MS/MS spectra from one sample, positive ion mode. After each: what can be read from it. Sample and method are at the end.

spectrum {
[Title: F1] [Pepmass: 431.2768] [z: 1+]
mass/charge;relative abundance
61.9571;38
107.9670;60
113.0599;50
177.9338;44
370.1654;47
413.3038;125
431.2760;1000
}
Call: Composition C24H40NaO5+; not identified further. Another ion of the same compound would help confirm this. tR 860 s. Collision energy 30.

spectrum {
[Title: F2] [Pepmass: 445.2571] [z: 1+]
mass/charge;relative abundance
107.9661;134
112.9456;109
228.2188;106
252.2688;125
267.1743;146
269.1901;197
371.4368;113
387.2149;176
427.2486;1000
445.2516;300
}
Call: Composition C24H38NaO6+; not identified further. Another ion of the same compound would help confirm this. tR 878 s. Collision energy 30.

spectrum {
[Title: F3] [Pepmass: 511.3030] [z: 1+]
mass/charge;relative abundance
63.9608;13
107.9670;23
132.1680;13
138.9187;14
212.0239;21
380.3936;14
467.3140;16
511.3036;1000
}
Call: Composition C29H44NaO6+; not identified further. Another ion of the same compound would help confirm this. tR 874 s. Collision energy 30.

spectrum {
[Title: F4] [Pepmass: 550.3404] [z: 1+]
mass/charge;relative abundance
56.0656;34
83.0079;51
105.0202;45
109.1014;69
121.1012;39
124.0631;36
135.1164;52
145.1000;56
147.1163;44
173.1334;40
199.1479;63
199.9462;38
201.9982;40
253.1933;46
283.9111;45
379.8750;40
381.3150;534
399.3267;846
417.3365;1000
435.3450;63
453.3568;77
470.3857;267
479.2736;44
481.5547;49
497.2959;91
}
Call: Composition C27H52NO8S+; not identified further. tR 863 s. Collision energy 30.

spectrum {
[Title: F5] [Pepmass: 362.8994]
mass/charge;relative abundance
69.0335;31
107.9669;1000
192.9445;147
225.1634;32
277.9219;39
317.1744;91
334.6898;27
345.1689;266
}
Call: Likely salt cluster ion: N4O12Na5+. The spectrum may be mixed. tR 863 s. Collision energy 30.

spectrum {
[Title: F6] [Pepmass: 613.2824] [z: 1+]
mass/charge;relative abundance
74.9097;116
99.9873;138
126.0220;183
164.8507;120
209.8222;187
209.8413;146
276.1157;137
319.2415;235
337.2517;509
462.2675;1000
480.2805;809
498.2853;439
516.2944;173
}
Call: Composition C26H49N2O10S2+; not identified further. tR 874 s. Collision energy 30.
Peak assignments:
516.2944 = C26H44O10+•
337.2517 = C16H37N2O3S+
276.1157 = C19H16O2+•
126.0220 = C2H8NO3S+

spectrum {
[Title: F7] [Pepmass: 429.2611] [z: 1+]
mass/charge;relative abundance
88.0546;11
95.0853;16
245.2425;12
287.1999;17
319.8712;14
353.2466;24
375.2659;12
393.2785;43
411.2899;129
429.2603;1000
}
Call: Ion formula probably C24H38NaO5+. Another ion of the same compound would help confirm this. tR 871 s. Collision energy 30.

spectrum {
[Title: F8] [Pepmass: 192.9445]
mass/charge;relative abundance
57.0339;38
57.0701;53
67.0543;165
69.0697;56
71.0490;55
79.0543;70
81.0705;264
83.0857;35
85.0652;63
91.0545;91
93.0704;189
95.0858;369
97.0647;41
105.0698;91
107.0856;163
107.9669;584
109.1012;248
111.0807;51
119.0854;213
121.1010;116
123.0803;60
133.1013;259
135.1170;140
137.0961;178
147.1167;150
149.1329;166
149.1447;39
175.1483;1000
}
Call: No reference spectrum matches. Formula: undetermined. The spectrum may be mixed. tR 879 s. Collision energy 30.

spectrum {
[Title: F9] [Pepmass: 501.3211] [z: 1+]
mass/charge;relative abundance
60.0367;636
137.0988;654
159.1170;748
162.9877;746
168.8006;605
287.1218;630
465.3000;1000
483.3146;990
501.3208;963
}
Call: Ion formula probably C30H45O6+. tR 877 s. Collision energy 30.

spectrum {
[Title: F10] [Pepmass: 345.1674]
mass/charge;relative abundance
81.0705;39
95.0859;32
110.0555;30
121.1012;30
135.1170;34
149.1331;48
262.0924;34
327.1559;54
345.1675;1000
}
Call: Composition C18H26NaO5+; not identified further. tR 858 s. Collision energy 30.
Peak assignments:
345.1675 = precursor
149.1331 = C11H17+
135.1170 = C10H15+
121.1012 = C9H13+
95.0859 = C7H11+
81.0705 = C6H9+

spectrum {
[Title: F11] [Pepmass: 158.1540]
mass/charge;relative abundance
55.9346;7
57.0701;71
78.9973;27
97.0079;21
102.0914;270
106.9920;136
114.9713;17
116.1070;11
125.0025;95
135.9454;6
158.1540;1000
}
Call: Ion C9H20NO+, likely [M+H]+ of C9H19NO; structure open. tR 870 s. Collision energy 30.
Peak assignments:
158.1540 = precursor
116.1070 = C6H14NO+ (loss of C3H6)
102.0914 = C5H12NO+ (loss of C4H8)
57.0701 = C4H9+

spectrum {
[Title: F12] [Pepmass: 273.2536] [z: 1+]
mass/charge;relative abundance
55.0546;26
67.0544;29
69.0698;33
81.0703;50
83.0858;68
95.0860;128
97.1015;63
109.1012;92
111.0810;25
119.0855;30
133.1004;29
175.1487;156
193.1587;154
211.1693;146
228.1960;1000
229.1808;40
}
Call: Ion formula probably C15H33N2O2+. This scan alone may not settle the call. tR 875 s. Collision energy 30.
Peak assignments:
228.1960 = C13H26NO2+ (loss of C2H7N)
109.1012 = C8H13+
97.1015 = C7H13+
95.0860 = C7H11+
83.0858 = C6H11+
81.0703 = C6H9+

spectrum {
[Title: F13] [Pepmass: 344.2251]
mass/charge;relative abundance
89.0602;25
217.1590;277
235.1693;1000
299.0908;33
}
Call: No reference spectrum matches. Tentative formulas, best first: C18H34NO3S+ (score 0.72, explains 79%). The first would be C18H33NO3S as [M+H]+. Under C18H34NO3S+: fragments: 235.1693 C15H23O2+, 217.1590 C15H21O+. tR 865 s. Collision energy 30.

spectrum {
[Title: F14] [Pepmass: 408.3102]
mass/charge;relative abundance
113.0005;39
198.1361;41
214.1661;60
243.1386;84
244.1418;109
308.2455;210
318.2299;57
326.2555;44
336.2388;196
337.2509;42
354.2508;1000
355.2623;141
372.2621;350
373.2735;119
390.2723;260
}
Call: Ion formula probably C24H42NO4+. Another ion of the same compound would help confirm this. Some main peaks are unassigned, so the spectrum may be mixed. The spectrum may be mixed. tR 858 s. Collision energy 30.

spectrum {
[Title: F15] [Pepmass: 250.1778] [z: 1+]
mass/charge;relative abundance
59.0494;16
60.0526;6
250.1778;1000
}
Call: [M+Na]+ of C13H25NO2; a weak lead is 13-aminotridec-8-enoic acid, NCCCCC=CCCCCCCC(=O)O or something close to it. Another ion of the same compound would help confirm this. tR 877 s. Collision energy 30.
Peak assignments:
250.1778 = precursor
59.0494 = C3H7O+

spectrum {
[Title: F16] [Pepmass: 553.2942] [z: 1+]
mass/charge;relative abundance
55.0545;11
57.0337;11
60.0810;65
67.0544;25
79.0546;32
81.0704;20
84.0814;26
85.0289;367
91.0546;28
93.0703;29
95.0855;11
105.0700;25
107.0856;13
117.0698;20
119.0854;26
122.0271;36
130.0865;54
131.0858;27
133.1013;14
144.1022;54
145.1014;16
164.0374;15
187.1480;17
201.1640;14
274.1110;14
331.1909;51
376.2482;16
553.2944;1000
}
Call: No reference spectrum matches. Tentative formulas, best first: C28H45N2O7S+ (score 0.72, explains 100%). Under C28H45N2O7S+: peaks explained: 376.2482 C22H34NO4+, 331.1909 C20H27O4+, 187.1480 C14H19+, 145.1014 C11H13+, 144.1022 C7H14NO2+, 131.0858 C10H11+, 130.0865 C6H12NO2+, 122.0271 C3H8NO2S+, 119.0854 C9H11+, 117.0698 C9H9+, 105.0700 C8H9+, 93.0703 C7H9+, 91.0546 C7H7+, 85.0289 C4H5O2+, 84.0814 C5H10N+, 81.0704 C6H9+, 79.0546 C6H7+, 67.0544 C5H7+, 60.0810 C3H10N+. tR 864 s. Collision energy 30.

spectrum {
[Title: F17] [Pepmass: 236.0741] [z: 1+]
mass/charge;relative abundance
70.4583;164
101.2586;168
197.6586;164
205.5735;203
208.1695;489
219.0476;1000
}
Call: Composition C12H14NO2S+; not identified further. This scan alone may not settle the call. tR 874 s. Collision energy 30.

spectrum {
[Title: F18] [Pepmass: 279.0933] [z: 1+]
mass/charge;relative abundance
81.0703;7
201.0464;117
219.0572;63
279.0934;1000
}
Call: [M+H]+ of C18H15OP, probably Triphenylphosphine oxide, O=P(c1ccccc1)(c1ccccc1)c1ccccc1. tR 878 s. Collision energy 30.
Peak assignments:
279.0934 = precursor
201.0464 = C12H10OP+ (piece *P(=O)(c1ccccc1)c1ccccc1)
Ranked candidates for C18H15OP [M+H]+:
Triphenylphosphine oxide, O=P(c1ccccc1)(c1ccccc1)c1ccccc1 (90%)
something else (10%)

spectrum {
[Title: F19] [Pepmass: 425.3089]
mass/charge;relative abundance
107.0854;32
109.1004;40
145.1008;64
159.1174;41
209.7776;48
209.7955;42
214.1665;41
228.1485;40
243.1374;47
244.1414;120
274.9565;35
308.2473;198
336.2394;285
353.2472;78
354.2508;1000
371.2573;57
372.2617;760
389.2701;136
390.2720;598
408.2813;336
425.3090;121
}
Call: Composition C24H42NO5+; not identified further. The selected precursor is its M+1 isotope peak. tR 857 s. Collision energy 30.

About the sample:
Instrument: Thermo Q Exactive Orbitrap
Sample: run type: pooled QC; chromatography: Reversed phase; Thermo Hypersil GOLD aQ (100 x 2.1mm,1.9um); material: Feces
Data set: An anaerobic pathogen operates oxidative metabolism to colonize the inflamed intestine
